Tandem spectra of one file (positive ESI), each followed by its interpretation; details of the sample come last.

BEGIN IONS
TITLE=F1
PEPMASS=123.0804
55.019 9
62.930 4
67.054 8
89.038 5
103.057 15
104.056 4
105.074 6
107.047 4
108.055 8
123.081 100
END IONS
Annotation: Losses from the precursor: C5H8 to 55.019. Main product ions: 89.038 C7H5+, 67.054 C5H7+. Best ion formula, uncertain: C8H11O+. Retention time: 15.7 min.

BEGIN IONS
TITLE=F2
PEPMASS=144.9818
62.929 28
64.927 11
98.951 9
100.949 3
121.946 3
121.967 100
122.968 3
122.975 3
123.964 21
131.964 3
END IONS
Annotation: Likely inorganic or metal-containing ion. Retention time: 15.9 min.

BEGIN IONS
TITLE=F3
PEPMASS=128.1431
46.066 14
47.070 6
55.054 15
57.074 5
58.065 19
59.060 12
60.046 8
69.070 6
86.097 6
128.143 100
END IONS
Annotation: Losses from the precursor: C3H6 to 86.097, C3H9N to 69.070. Assigned ions: 58.065 C3H8N+, 55.054 C4H7+. Likely formula C8H17N ([M+H]+, ion C8H18N+). Retention time: 15.8 min.

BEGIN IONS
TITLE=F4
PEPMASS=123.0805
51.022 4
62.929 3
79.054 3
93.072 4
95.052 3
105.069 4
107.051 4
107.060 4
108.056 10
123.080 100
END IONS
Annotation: Losses from the precursor: H2O to 105.069. Peaks explained: 105.069 C8H9+, 51.022 C4H3+. Best ion formula, uncertain: C8H11O+. Retention time: 16.0 min.

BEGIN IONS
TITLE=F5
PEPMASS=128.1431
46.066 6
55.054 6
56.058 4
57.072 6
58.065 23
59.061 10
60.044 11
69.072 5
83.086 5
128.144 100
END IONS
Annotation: Losses from the precursor: C2H7N to 83.086. Composition C8H18N+; not identified further. This scan alone may not settle the call. Retention time: 15.8 min.

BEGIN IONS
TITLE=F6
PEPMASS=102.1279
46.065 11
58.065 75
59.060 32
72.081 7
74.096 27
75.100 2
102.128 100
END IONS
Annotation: Losses from the precursor: C2H4 to 74.096, C4H8 to 46.065. Assigned ions: 74.096 C4H12N+, 58.065 C3H8N+, 46.065 C2H8N+. Likely Triethylamine, CCN(CC)CC (C6H15N, [M+H]+). Class: Organonitrogen compounds. Retention time: 15.9 min.
Possible structures for C6H15N [M+H]+ (probability): Triethylamine, CCN(CC)CC, p=0.82; not listed, p=0.18

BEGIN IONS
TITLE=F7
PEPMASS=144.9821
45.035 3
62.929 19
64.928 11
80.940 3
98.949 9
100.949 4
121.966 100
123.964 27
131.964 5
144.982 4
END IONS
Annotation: Likely inorganic or metal-containing ion. Retention time: 15.9 min.

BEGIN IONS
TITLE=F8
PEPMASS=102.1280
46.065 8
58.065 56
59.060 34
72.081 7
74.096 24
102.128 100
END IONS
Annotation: Losses from the precursor: C2H4 to 74.096, C4H8 to 46.065. Peaks explained: 74.096 C4H12N+, 72.081 C4H10N+, 58.065 C3H8N+, 46.065 C2H8N+. Likely Triethylamine, CCN(CC)CC (C6H15N, [M+H]+). Retention time: 15.9 min.
Possible structures for C6H15N [M+H]+ (probability): Triethylamine, CCN(CC)CC, p=0.82; not listed, p=0.18

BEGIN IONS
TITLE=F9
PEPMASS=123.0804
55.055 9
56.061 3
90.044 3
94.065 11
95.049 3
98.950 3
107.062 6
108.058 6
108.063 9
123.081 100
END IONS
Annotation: Losses from the precursor: C2H4 to 95.049. Likely formula C8H10O ([M+H]+, ion C8H11O+). Retention time: 15.8 min.

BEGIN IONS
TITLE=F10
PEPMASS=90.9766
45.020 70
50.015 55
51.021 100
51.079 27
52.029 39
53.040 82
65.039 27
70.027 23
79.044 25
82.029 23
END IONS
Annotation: No confident formula. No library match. Retention time: 16.0 min.

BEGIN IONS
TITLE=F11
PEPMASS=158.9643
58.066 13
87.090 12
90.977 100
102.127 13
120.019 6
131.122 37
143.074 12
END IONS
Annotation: Likely inorganic or metal-containing ion. This scan alone may not settle the call. Retention time: 15.9 min.

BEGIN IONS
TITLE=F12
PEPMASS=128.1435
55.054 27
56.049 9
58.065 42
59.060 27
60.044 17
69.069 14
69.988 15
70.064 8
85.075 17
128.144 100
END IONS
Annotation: Composition C8H18N+; not identified further. This scan alone may not settle the call. Retention time: 15.8 min.

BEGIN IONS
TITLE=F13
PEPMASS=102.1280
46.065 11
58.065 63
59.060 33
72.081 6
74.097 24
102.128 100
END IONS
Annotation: Losses from the precursor: C2H4 to 74.097, C4H8 to 46.065. Assigned ions: 74.097 C4H12N+, 58.065 C3H8N+, 46.065 C2H8N+. Likely Triethylamine, CCN(CC)CC (C6H15N, [M+H]+). Class: Organonitrogen compounds. Retention time: 15.9 min.
Possible structures for C6H15N [M+H]+ (probability): Triethylamine, CCN(CC)CC, p=0.82; not listed, p=0.18

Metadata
Organism or sample type: Dictyotales
Instrument: UHPLC-ESI-MS qTof
Preparation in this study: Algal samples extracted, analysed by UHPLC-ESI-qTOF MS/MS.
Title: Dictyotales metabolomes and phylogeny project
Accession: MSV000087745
